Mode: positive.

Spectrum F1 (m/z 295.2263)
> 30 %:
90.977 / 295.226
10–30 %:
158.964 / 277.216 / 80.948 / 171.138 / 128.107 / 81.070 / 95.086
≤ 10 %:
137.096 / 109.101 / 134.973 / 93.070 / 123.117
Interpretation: Ion formula C18H31O3+; adduct and structure open. A better scan would help confirm this. Much of the strong signal is not assigned to this ion. Eluted at 4.2 min.

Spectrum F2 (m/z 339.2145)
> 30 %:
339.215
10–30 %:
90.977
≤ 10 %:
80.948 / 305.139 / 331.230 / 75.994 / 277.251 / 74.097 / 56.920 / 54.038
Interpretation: Best ion formula, uncertain: C17H32NaO5+. Another ion of the same compound would help confirm this. Eluted at 4.3 min.

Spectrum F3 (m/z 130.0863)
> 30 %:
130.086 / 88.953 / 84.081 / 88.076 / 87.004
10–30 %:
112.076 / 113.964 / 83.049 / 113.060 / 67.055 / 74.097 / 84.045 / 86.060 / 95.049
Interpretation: Likely formula C6H11NO2 ([M+H]+, ion C6H12NO2+). Eluted at 4.3 min.
Assigned peaks: 67.055 C5H7+ (loss of CH5NO2) | 74.097 C4H12N+ (loss of C2O2) | 83.049 C5H7O+ (loss of CH5NO) | 84.045 C4H6NO+ (loss of C2H6O) | 84.081 C5H10N+ (loss of CH2O2) | 86.060 C4H8NO+ (loss of C2H4O) | 88.076 C4H10NO+ (loss of C2H2O) | 95.049 C6H7O+ (loss of H2O + NH3) | 112.076 C6H10NO+ (loss of H2O) | 113.060 C6H9O2+ (loss of NH3) | 130.086 precursor

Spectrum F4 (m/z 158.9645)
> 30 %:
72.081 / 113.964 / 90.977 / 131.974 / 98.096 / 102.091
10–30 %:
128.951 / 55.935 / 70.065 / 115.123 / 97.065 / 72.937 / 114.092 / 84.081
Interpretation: Likely inorganic or metal-containing ion. A better scan would help confirm this. Eluted at 4.3 min.

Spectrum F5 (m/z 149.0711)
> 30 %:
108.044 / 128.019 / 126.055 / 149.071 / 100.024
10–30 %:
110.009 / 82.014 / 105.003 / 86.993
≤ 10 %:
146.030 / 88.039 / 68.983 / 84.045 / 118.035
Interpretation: Ion formula C8H9N2O+; adduct and structure open. A better scan would help confirm this. Much of the strong signal is not assigned to this ion. Eluted at 4.3 min.

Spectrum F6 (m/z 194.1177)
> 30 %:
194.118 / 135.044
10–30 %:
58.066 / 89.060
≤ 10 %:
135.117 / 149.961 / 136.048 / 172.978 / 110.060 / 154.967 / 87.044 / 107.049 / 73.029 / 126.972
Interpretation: Best ion formula, uncertain: C11H16NO2+. Eluted at 4.3 min.
Assigned peaks: 58.066 C3H8N+ | 73.029 C3H5O2+ | 87.044 C4H7O2+ | 107.049 C7H7O+ (loss of C4H9NO) | 110.060 C6H8NO+ (loss of C5H8O) | 135.044 C8H7O2+ (loss of C3H9N) | 135.117 C10H15+ (loss of CHNO2) | 194.118 precursor
Candidates for C11H16NO2 [M]+, with the chance of each: (3-carboxyphenyl)methyl-trimethylazanium, C[N+](C)(C)Cc1cccc(C(=O)O)c1 0.42 | (4-carboxyphenyl)methyl-trimethylazanium, C[N+](C)(C)Cc1ccc(C(=O)O)cc1 0.05 | not listed 0.53

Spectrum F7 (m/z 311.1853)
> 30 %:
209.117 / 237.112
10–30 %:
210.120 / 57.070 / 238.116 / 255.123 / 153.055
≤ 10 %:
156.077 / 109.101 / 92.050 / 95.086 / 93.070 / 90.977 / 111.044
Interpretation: Likely formula C17H26O5 ([M+H]+, ion C17H27O5+). Eluted at 4.4 min.
Assigned peaks: 57.070 C4H9+ | 93.070 C7H9+ | 95.086 C7H11+ | 109.101 C8H13+ | 111.044 C6H7O2+ | 153.055 C8H9O3+ | 209.117 C12H17O3+ | 237.112 C13H17O4+ (loss of C4H10O) | 255.123 C13H19O5+ (loss of C4H8)

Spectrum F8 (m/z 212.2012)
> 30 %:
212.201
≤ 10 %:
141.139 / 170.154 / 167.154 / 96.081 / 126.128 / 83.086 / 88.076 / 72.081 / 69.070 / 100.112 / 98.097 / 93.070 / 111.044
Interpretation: Best ion formula, uncertain: C13H26NO+. Eluted at 4.4 min.
Assigned peaks: 69.070 C5H9+ | 72.081 C4H10N+ | 83.086 C6H11+ | 88.076 C4H10NO+ | 93.070 C7H9+ | 96.081 C6H10N+ | 98.097 C6H12N+ | 100.112 C6H14N+ | 126.128 C8H16N+ (loss of C5H10O) | 170.154 C10H20NO+ (loss of C3H6) | 212.201 precursor

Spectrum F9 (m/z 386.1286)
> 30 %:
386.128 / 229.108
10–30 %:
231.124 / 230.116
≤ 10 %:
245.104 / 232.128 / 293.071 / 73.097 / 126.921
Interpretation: Likely formula C18H19N5O3S ([M+H]+, ion C18H20N5O3S+). Eluted at 4.4 min.
Assigned peaks: 229.108 C12H13N4O+ | 230.116 C12H14N4O+• | 231.124 C12H15N4O+ | 245.104 C12H13N4O2+ | 293.071 C12H13N4O3S+ (loss of C6H7N) | 386.128 precursor
Candidates for C18H19N5O3S [M+H]+, with the chance of each: Nc1ccc(S(=O)(=O)Nc2nc3ccccc3nc2N2CCOCC2)cc1 0.30 | not listed 0.70

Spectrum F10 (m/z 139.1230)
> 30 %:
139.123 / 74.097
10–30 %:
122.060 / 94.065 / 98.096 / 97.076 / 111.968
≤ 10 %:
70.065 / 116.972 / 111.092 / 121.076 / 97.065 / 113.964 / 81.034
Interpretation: Best ion formula, uncertain: C8H15N2+. Eluted at 4.4 min.
Assigned peaks: 70.065 C4H8N+ (loss of C4H7N) | 74.097 C4H12N+ (loss of C4H3N) | 94.065 C6H8N+ (loss of C2H7N) | 97.076 C5H9N2+ (loss of C3H6) | 98.096 C6H12N+ (loss of C2H3N) | 111.092 C6H11N2+ (loss of C2H4) | 139.123 precursor

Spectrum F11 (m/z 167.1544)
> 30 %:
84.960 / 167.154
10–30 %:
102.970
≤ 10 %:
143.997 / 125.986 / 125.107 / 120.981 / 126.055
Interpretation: Best ion formula, uncertain: C10H19N2+. This spectrum alone may not be enough to confirm it. Much of the strong signal is not assigned to this ion. Eluted at 4.4 min.

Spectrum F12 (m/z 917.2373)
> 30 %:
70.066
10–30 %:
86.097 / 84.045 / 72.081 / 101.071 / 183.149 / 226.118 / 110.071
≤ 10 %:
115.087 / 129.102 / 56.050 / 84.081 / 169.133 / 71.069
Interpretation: Small ions: 129.102 C6H13N2O+, 115.087 C5H11N2O+, 110.071 C5H8N3+, 101.071 C4H9N2O+, 86.097 C5H12N+, 84.045 C4H6NO+, 72.081 C4H10N+, 70.066 C4H8N+. Commonly read as 86.097 (leucine or isoleucine immonium), 84.045 (glutamate or glutamine fragment), 70.066 (proline immonium), though other structures fit. Eluted at 4.5 min.

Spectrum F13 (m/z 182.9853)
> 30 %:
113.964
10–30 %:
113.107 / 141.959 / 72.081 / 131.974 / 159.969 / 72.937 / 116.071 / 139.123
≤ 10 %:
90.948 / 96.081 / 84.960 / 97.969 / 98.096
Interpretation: Likely inorganic or metal-containing ion. Eluted at 4.5 min.

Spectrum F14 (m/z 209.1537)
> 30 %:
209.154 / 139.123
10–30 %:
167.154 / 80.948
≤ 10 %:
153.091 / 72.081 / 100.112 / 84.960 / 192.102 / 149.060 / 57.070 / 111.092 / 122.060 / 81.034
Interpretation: Best ion formula, uncertain: C13H21O2+. A better scan would help confirm this. Much of the strong signal is not assigned to this ion. Eluted at 4.6 min.

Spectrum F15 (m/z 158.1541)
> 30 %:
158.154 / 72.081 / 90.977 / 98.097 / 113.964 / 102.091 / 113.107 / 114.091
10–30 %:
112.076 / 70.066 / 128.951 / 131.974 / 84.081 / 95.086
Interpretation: Likely formula C9H19NO ([M+H]+, ion C9H20NO+). Eluted at 4.7 min.
Assigned peaks: 70.066 C4H8N+ (loss of C5H12O) | 72.081 C4H10N+ (loss of C5H10O) | 84.081 C5H10N+ (loss of C4H10O) | 95.086 C7H11+ (loss of C2H9NO) | 98.097 C6H12N+ (loss of C3H8O) | 102.091 C5H12NO+ (loss of C4H8) | 114.091 C6H12NO+ (loss of C3H8) | 158.154 precursor
Candidates for C9H19NO [M+H]+, with the chance of each: N-(2-methylpropyl)pentanamide, CCCCC(=O)NCC(C)C 0.11 | 3-methyl-N-(2-methylpropyl)butanamide, CC(C)CNC(=O)CC(C)C 0.08 | N,N-dibutylformamide, CCCCN(C=O)CCCC 0.04 | not listed 0.77

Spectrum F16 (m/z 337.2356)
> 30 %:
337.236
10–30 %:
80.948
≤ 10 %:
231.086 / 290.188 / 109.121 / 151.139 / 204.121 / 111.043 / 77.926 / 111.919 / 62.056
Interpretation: Best ion formula, uncertain: C18H34NaO4+. A better scan would help confirm this. Eluted at 4.7 min.

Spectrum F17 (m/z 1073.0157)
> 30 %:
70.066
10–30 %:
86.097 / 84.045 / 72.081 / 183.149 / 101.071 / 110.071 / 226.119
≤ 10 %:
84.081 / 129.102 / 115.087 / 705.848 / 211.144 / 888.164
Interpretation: Small ions: 129.102 C6H13N2O+, 115.087 C5H11N2O+, 110.071 C5H8N3+, 101.071 C4H9N2O+, 86.097 C5H12N+, 84.081 C5H10N+, 84.045 C4H6NO+, 72.081 C4H10N+, 70.066 C4H8N+. Commonly read as 110.071 (histidine immonium), 86.097 (leucine or isoleucine immonium), 84.045 (glutamate or glutamine fragment), though other structures fit. Eluted at 4.7 min.

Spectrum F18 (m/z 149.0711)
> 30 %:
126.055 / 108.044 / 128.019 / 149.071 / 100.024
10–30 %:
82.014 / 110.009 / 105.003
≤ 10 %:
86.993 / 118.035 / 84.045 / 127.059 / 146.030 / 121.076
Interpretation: Best ion formula, uncertain: C8H9N2O+. Much of the strong signal is not assigned to this ion. Eluted at 4.7 min.

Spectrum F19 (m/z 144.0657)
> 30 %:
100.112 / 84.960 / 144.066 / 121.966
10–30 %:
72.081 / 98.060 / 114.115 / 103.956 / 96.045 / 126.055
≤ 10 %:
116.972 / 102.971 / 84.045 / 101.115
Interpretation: Ion formula C6H10NO3+; adduct and structure open. Another ion of the same compound would help confirm this. Much of the strong signal is not assigned to this ion. Eluted at 4.7 min.

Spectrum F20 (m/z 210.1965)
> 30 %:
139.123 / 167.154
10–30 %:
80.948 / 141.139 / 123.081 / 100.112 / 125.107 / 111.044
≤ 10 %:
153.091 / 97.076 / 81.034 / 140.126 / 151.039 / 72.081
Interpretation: Best ion formula, uncertain: C12H24N3+. Eluted at 4.7 min.
Assigned peaks: 72.081 C4H10N+ | 97.076 C5H9N2+ | 100.112 C6H14N+ | 125.107 C7H13N2+ (loss of C5H11N) | 139.123 C8H15N2+ (loss of C4H9N) | 141.139 C8H17N2+ (loss of C4H7N) | 167.154 C10H19N2+ (loss of C2H5N)

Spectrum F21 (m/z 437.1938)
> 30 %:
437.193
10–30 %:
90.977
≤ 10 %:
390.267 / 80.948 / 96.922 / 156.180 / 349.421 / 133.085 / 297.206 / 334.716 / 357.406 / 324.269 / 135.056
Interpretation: Best ion formula, uncertain: C24H30NaO6+. A better scan would help confirm this. Eluted at 4.8 min.

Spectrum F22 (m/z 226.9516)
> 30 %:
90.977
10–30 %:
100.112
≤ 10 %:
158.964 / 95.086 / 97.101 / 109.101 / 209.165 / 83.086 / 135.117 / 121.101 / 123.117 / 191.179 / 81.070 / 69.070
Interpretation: Probably not a sample metabolite as such: salt cluster ion, C3H3O6Na4+. Eluted at 4.8 min.

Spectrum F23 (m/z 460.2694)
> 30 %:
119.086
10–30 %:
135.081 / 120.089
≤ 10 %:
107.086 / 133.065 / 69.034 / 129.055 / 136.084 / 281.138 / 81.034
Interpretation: Likely formula C26H34O6 ([M+NH4]+, ion C26H38NO6+). A better scan would help confirm this. Eluted at 4.8 min.
Assigned peaks: 69.034 C4H5O+ | 107.086 C8H11+ | 119.086 C9H11+ | 133.065 C9H9O+ | 135.081 C9H11O+

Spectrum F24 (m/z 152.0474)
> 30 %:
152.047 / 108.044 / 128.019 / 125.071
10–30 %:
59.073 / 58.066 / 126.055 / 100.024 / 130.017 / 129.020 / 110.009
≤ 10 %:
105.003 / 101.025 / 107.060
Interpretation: Ion formula C6H11KNO+; adduct and structure open. Another ion of the same compound would help confirm this. Much of the strong signal is not assigned to this ion. Eluted at 4.8 min.

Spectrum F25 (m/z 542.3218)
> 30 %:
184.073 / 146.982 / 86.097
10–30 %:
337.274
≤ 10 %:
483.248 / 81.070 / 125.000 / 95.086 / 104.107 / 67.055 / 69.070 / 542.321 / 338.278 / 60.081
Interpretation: Best ion formula, uncertain: C26H50NNaO7P+. Likely class: Glycerophospholipids. Eluted at 4.8 min.
Assigned peaks: 81.070 C6H9+ | 86.097 C5H12N+ | 95.086 C7H11+ | 104.107 C5H14NO+ | 146.982 C2H5NaO4P+ | 337.274 C21H37O3+ | 483.248 C23H41NaO7P+ (loss of C3H9N) | 542.321 precursor

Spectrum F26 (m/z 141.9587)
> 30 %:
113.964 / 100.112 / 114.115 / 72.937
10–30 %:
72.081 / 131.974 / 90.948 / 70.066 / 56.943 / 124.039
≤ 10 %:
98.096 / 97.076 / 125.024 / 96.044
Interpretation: Likely inorganic or metal-containing ion. Eluted at 4.8 min.

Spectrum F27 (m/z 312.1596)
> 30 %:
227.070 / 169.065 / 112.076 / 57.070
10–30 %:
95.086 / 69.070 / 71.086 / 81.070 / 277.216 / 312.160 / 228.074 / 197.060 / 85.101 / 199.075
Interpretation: [M+H]+ of C19H21NO3; best candidate, uncertain: Piperettine, O=C(C=CC=CC=Cc1ccc2c(c1)OCO2)N1CCCCC1. Likely class: Benzodioxoles. Eluted at 4.8 min.
Assigned peaks: 57.070 C4H9+ | 69.070 C5H9+ | 71.086 C5H11+ | 81.070 C6H9+ | 85.101 C6H13+ | 95.086 C7H11+ | 112.076 C6H10NO+ | 169.065 C12H9O+ | 197.060 C13H9O2+ | 199.075 C13H11O2+ | 227.070 C14H11O3+ (loss of C5H11N) | 312.160 precursor
Candidates for C19H21NO3 [M+H]+, with the chance of each: Piperettine, O=C(C=CC=CC=Cc1ccc2c(c1)OCO2)N1CCCCC1 0.52 | not listed 0.48

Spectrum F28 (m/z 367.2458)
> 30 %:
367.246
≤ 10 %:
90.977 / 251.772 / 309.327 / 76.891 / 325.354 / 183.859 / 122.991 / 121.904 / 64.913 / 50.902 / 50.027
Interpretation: Ion formula C19H36NaO5+; adduct and structure open. Another ion of the same compound would help confirm this. Eluted at 4.8 min.

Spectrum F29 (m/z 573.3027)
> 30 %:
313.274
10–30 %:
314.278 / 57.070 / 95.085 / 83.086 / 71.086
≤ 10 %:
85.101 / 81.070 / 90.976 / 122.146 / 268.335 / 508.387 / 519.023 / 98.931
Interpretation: Probably LPI 16:0, C25H49O12P, as [M+H]+. A better scan would help confirm this. Eluted at 4.9 min.
Assigned peaks: 57.070 C4H9+ | 71.086 C5H11+ | 81.070 C6H9+ | 83.086 C6H11+ | 85.101 C6H13+ | 95.085 C7H11+ | 313.274 C19H37O3+

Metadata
Organism or sample type: Homo sapiens
Acquired on: Q Exactive
Study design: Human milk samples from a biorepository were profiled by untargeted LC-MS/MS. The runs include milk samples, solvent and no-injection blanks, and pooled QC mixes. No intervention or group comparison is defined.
Run details: material: human milk
